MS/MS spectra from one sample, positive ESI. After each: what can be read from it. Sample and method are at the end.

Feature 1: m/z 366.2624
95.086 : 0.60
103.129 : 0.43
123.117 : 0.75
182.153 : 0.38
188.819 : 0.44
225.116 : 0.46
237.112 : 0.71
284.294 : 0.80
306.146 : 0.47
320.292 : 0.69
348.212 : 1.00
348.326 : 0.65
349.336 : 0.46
Ion formula probably C21H36NO4+. This scan alone may not settle the call. Retention 32.8 min.

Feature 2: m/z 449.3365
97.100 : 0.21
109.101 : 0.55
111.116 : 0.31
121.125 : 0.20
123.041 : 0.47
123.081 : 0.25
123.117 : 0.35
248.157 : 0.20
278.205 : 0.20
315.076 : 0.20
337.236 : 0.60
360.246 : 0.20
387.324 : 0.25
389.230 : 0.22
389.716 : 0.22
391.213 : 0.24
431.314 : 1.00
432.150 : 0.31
The ion is C26H45N2O4+. This scan alone may not settle the call. Retention 33.0 min.

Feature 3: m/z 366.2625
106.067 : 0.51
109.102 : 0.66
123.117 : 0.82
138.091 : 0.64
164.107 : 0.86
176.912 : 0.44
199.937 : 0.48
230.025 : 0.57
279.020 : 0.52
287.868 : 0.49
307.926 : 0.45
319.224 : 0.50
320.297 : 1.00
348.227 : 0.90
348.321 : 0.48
Ion formula probably C21H36NO4+. This scan alone may not settle the call. Retention 33.0 min.

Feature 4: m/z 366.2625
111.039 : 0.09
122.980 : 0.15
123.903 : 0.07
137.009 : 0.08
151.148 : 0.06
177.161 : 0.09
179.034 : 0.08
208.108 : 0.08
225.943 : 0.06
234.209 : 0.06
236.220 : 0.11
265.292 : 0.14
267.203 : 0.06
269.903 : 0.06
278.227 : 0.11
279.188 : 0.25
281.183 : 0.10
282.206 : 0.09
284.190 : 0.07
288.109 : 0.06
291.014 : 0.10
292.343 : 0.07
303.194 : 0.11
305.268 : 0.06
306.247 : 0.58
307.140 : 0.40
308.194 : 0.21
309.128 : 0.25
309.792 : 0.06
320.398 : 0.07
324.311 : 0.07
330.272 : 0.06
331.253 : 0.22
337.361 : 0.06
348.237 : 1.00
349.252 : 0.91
Ion formula probably C21H36NO4+. This scan alone may not settle the call. Some main peaks are unassigned, so the spectrum may be mixed. Retention 33.0 min.

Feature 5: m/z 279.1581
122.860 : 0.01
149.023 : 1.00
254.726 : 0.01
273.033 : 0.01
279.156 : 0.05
Likely formula C16H22O4 ([M+H]+, ion C16H23O4+). Likely class: Benzene and substituted derivatives. Retention 33.1 min.
Candidates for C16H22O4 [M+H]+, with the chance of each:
- Octyl hydrogen phthalate, CCCCCCCCOC(=O)c1ccccc1C(=O)O 25%
- Dibutyl phthalate, CCCCOC(=O)c1ccccc1C(=O)OCCCC 7%
- Diisobutyl phthalate, CC(C)COC(=O)c1ccccc1C(=O)OCC(C)C 6%
- none of these 62%

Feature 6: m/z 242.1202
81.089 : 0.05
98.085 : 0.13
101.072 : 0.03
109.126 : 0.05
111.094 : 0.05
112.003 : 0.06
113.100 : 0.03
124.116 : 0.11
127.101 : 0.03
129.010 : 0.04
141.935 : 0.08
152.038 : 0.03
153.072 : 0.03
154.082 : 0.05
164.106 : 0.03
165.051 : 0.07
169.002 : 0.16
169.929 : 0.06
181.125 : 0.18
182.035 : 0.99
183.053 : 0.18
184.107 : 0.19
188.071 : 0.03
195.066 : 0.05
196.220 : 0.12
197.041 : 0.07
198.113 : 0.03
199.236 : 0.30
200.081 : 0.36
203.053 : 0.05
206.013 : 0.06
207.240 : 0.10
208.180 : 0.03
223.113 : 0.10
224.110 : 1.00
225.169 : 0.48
Ion formula probably C12H20NO2S+. Some main peaks are unassigned, so the spectrum may be mixed. Retention 33.1 min.

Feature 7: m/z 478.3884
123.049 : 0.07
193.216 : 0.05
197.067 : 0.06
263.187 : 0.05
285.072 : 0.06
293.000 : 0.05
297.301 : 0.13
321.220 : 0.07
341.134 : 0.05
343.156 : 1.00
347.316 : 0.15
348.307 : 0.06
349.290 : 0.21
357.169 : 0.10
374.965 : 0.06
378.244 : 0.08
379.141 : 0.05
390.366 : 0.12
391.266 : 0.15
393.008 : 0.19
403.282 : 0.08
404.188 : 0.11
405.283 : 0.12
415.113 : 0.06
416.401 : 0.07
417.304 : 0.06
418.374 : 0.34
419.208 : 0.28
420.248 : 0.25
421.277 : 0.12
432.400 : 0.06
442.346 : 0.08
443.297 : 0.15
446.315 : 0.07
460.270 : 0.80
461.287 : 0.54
Ion formula probably C29H52NO4+. This scan alone may not settle the call. Some main peaks are unassigned, so the spectrum may be mixed. Retention 33.2 min.

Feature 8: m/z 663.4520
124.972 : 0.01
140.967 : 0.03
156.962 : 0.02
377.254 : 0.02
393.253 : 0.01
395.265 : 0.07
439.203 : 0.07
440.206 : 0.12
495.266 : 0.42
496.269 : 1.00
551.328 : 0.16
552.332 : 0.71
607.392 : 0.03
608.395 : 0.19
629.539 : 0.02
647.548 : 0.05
[M+H]+ of C42H63O4P, probably Tris(2,4-di-tert-butylphenyl)phosphate, CC(C)(C)c1ccc(OP(=O)(Oc2ccc(C(C)(C)C)cc2C(C)(C)C)Oc2ccc(C(C)(C)C)cc2C(C)(C)C)c(C(C)(C)C)c1. Likely class: Organic phosphoric acids and derivatives. Retention 33.2 min.
Candidates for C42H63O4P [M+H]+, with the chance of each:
- Tris(2,4-di-tert-butylphenyl)phosphate, CC(C)(C)c1ccc(OP(=O)(Oc2ccc(C(C)(C)C)cc2C(C)(C)C)Oc2ccc(C(C)(C)C)cc2C(C)(C)C)c(C(C)(C)C)c1 81%
- none of these 19%

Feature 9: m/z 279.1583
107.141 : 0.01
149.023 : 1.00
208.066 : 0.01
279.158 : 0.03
Likely formula C16H22O4 ([M+H]+, ion C16H23O4+). Likely class: Benzene and substituted derivatives. Retention 33.3 min.
Candidates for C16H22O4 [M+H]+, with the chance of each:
- Octyl hydrogen phthalate, CCCCCCCCOC(=O)c1ccccc1C(=O)O 25%
- Diisobutyl phthalate, CC(C)COC(=O)c1ccccc1C(=O)OCC(C)C 6%
- Dibutyl phthalate, CCCCOC(=O)c1ccccc1C(=O)OCCCC 6%
- none of these 63%

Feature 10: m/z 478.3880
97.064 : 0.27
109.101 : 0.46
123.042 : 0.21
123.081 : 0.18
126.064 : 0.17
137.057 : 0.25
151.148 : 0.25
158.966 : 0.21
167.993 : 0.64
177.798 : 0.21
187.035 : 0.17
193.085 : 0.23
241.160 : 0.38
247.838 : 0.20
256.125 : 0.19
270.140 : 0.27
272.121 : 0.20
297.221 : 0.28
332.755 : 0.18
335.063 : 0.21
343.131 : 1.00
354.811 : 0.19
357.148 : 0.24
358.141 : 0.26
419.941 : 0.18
Ion formula probably C29H52NO4+. Retention 33.4 min.

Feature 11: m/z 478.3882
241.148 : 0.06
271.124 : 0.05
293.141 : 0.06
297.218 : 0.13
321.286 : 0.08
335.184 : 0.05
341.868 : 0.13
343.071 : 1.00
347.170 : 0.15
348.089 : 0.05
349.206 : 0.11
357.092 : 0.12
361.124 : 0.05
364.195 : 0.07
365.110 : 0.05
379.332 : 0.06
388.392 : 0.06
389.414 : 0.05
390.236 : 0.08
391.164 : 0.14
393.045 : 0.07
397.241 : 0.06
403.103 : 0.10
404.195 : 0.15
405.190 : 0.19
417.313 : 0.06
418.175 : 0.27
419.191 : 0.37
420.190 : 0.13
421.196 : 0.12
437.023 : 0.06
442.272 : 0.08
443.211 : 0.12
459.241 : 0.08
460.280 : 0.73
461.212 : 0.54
Ion formula probably C29H52NO4+. Some main peaks are unassigned, so the spectrum may be mixed. Retention 33.7 min.

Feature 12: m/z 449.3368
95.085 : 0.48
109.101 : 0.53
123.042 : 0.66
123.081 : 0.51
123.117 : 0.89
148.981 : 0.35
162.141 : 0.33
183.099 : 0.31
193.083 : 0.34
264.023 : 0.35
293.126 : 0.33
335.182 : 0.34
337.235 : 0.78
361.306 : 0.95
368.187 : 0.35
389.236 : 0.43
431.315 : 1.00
Ion formula probably C26H45N2O4+. This scan alone may not settle the call. Retention 33.7 min.

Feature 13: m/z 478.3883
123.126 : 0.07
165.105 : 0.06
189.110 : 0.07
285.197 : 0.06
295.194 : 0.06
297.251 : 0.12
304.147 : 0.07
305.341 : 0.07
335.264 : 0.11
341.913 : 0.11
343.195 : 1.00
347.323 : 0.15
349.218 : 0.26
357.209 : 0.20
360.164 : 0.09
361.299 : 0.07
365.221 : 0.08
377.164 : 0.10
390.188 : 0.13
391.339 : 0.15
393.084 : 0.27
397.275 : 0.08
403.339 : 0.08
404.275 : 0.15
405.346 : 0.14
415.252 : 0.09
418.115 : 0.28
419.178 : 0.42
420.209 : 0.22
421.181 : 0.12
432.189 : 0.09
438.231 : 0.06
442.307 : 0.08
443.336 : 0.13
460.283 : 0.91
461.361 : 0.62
Ion formula probably C29H52NO4+. Some main peaks are unassigned, so the spectrum may be mixed. Retention 33.9 min.

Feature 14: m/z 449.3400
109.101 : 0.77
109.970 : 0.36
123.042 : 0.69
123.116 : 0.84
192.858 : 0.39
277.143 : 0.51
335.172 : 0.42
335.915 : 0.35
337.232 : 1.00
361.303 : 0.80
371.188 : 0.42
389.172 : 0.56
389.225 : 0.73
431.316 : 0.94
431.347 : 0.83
Ion formula probably C26H45N2O4+. This scan alone may not settle the call. Retention 33.9 min.

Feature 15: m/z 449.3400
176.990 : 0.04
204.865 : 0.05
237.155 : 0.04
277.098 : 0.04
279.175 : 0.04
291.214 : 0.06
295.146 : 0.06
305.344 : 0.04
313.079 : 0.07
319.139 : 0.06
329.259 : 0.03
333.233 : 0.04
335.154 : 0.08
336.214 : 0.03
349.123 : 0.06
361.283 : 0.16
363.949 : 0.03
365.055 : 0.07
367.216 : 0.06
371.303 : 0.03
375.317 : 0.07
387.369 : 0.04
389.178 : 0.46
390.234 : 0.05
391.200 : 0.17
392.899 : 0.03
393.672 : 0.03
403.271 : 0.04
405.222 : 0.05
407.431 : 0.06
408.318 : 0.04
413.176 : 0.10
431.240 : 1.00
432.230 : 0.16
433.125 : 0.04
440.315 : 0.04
Ion formula probably C26H45N2O4+. This scan alone may not settle the call. Some main peaks are unassigned, so the spectrum may be mixed. Retention 33.9 min.

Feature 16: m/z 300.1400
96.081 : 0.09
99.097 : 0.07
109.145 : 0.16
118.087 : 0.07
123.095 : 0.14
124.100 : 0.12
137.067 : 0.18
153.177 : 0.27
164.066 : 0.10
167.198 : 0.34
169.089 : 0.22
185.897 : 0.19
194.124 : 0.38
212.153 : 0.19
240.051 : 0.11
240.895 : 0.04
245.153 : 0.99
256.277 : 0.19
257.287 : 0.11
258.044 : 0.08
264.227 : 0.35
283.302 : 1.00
By mass alone: 118.087 C5H12NO2+, 96.081 C6H10N+. Retention 34.0 min.

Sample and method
Acquired on: LTQ Velos ETD
Study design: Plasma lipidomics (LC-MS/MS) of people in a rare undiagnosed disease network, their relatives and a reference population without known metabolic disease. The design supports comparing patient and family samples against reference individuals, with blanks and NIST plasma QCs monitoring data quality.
Method: LC-MS/MS lipidomics positive mode
Run type: blank
Data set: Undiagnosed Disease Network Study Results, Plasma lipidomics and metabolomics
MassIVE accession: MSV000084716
